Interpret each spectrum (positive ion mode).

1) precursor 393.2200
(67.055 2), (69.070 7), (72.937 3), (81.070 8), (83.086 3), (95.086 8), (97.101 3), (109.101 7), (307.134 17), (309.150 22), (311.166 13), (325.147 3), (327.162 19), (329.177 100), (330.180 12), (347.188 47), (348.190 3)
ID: Fragments with one fitting formula: 109.101 C8H13+, 95.086 C7H11+, 81.070 C6H9+, 69.070 C5H9+. Eluted at 8.3 min.

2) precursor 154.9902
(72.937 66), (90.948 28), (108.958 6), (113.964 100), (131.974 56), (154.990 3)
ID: Reads as inorganic or metal-containing ion. Confidence 0.80. Eluted at 8.6 min.

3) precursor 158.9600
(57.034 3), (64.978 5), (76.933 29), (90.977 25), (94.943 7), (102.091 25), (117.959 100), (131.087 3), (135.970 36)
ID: Reads as inorganic or metal-containing ion. Confidence 0.80. Eluted at 8.3 min.

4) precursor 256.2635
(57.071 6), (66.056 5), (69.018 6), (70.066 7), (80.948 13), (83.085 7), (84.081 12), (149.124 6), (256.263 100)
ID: Tentative composition C16H34NO+. Confidence 0.88. Eluted at 8.5 min.
Assigned peaks: 57.071: C4H9+; 70.066: C4H8N+; 83.085: C6H11+; 84.081: C5H10N+; 256.263: C16H34NO+ precursor
Candidates for C16H33NO [M+H]+, with the chance of each: CCCCC(CCC)CC1CCN(CCO)CC1 (in silico) 6%; 3-[4-(2-propylpentyl)piperidin-1-yl]propan-1-ol, CCCC(CCC)CC1CCN(CCCO)CC1 5%; 4-(4-heptylpiperidin-1-yl)butan-1-ol, CCCCCCCC1CCN(CCCCO)CC1 3%; something else 86%

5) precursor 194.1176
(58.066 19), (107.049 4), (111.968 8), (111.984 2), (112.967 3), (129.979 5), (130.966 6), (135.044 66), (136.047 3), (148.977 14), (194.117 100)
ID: [M]+ of C11H16NO2; best candidate, uncertain: (4-carboxyphenyl)methyl-trimethylazanium, C[N+](C)(C)Cc1ccc(C(=O)O)cc1. Confidence 0.52. Eluted at 8.8 min.
Assigned peaks: 58.066: C3H8N+; 107.049: C7H7O+; 135.044: C8H7O2+; 194.117: C11H16NO2+ precursor
Candidates for C11H16NO2 [M]+, with the chance of each: (4-carboxyphenyl)methyl-trimethylazanium, C[N+](C)(C)Cc1ccc(C(=O)O)cc1 52%; something else 48%

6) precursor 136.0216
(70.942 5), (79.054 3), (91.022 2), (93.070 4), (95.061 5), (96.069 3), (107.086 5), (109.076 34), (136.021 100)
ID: Unknown. Eluted at 8.3 min.

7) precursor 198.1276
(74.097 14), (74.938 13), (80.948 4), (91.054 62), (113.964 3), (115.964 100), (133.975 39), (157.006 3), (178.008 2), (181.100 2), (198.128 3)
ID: Ion formula C14H16N+; adduct and structure open. Some main peaks are unassigned, so the spectrum may be mixed. Eluted at 8.3 min.

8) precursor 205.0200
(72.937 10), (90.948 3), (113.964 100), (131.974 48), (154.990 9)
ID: Reads as inorganic or metal-containing ion. Confidence 0.80. Eluted at 8.5 min.

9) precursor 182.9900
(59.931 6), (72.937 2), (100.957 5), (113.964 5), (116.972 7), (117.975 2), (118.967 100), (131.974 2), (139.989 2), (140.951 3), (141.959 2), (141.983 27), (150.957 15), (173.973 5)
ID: Reads as inorganic or metal-containing ion. Confidence 0.80. Eluted at 8.7 min.

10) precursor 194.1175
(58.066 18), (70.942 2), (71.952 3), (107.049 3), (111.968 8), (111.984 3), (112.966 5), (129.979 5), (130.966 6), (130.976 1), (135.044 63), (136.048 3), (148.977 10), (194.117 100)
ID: [M]+ of C11H16NO2; best candidate, uncertain: (4-carboxyphenyl)methyl-trimethylazanium, C[N+](C)(C)Cc1ccc(C(=O)O)cc1. Confidence 0.53. Eluted at 8.3 min.
Assigned peaks: 58.066: C3H8N+; 107.049: C7H7O+; 135.044: C8H7O2+; 194.117: C11H16NO2+ precursor
Candidates for C11H16NO2 [M]+, with the chance of each: (4-carboxyphenyl)methyl-trimethylazanium, C[N+](C)(C)Cc1ccc(C(=O)O)cc1 53%; something else 47%

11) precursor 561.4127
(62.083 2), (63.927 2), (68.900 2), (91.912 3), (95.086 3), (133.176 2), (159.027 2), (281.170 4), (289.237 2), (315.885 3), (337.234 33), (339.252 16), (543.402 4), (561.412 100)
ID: Tentative composition C32H58NaO6+. This scan alone may not settle the call. Confidence 0.74. Eluted at 8.2 min.
Assigned peaks: 95.086: C7H11+; 159.027: C4H8NaO5+; 289.237: C16H33O4+; 337.234: C18H34NaO4+; 543.402: C32H56NaO5+; 561.412: C32H58NaO6+ precursor

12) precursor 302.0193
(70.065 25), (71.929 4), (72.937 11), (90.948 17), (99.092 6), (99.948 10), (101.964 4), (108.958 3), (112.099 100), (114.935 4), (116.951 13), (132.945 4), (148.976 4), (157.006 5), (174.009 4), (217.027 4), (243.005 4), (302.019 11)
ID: Fragments with one fitting formula: 99.092 C5H11N2+, 70.065 C4H8N+. Eluted at 8.4 min.

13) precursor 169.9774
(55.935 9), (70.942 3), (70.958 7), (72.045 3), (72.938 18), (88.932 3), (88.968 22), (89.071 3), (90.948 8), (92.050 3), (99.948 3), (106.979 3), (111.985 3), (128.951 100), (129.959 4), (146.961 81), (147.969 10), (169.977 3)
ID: Reads as inorganic or metal-containing ion. Confidence 0.80. Eluted at 8.7 min.

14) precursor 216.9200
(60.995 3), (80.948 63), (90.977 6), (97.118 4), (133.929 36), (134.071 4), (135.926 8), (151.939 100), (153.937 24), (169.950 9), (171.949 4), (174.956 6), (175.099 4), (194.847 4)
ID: Reads as inorganic or metal-containing ion. Confidence 0.80. Eluted at 8.6 min.

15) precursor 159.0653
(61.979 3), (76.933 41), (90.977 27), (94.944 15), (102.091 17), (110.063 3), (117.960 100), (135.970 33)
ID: Reads as inorganic or metal-containing ion. Confidence 0.80. Eluted at 8.3 min.

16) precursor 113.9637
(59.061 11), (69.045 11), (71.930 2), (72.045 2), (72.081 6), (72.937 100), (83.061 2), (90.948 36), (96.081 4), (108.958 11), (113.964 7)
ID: Likely iron adduct ion: FeC2H4NO+. Confidence 0.97. Eluted at 8.8 min.

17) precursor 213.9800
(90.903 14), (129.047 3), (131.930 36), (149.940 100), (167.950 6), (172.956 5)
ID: Reads as inorganic or metal-containing ion. Confidence 0.80. Eluted at 8.3 min.

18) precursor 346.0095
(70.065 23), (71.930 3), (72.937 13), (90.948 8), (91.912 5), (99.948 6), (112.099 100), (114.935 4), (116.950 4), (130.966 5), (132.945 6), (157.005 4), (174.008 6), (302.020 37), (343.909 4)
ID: Losses from the precursor: CO2 to 302.020. Fragments with one fitting formula: 70.065 C4H8N+. Eluted at 8.7 min.

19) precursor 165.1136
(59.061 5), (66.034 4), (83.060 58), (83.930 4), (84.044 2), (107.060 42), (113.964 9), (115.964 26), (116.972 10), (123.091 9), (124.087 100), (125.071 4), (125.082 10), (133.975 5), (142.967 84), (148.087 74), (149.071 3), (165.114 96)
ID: Tentative composition C8H13N4+. Confidence 0.80. Eluted at 8.7 min.
Assigned peaks: 59.061: C2H7N2+; 66.034: C4H4N+; 83.060: C4H7N2+; 107.060: C6H7N2+; 123.091: C7H11N2+; 124.087: C6H10N3+; 125.082: C5H9N4+; 148.087: C8H10N3+; 165.114: C8H13N4+ precursor

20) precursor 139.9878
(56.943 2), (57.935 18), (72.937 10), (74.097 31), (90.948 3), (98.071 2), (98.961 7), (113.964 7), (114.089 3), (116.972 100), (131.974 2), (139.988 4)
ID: Reads as inorganic or metal-containing ion. This scan alone may not settle the call. Confidence 0.78. Eluted at 8.4 min.

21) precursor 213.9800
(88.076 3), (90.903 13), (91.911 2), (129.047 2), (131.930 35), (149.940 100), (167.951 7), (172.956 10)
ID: Reads as inorganic or metal-containing ion. Confidence 0.80. Eluted at 8.8 min.

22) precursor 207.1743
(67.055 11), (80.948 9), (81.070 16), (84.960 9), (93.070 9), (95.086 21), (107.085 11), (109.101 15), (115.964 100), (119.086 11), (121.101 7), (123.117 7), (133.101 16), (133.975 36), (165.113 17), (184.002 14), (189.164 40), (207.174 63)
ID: Ion C14H23O+, likely [M+H]+ of C14H22O; structure open. Eluted at 8.4 min.

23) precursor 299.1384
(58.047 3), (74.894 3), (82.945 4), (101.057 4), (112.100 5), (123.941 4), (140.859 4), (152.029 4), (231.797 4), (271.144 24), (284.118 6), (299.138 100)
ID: Tentative composition C17H19N2O3+. This scan alone may not settle the call. Eluted at 8.7 min.

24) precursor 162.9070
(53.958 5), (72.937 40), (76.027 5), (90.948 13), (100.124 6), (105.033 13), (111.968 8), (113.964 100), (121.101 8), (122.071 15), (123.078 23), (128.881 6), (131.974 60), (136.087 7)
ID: Reads as inorganic or metal-containing ion. Confidence 0.80. Eluted at 8.6 min.

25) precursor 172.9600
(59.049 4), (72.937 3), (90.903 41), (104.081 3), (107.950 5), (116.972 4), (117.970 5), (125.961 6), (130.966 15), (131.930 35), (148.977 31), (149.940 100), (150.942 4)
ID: Reads as inorganic or metal-containing ion. Confidence 0.80. Eluted at 8.6 min.

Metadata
Organism or sample type: Homo sapiens
Instrument: Q Exactive
Method: C18 positive mode Q Exactive
Extract: methanol-water (4:1)
Time: Visit2
Clinical group: sleep deprivation
Material: blood plasma
Sampling clock time: 5:20
Title: ONR Primary - Human-Plasma
Keywords: GNPS, metabolomics, sleep, humans
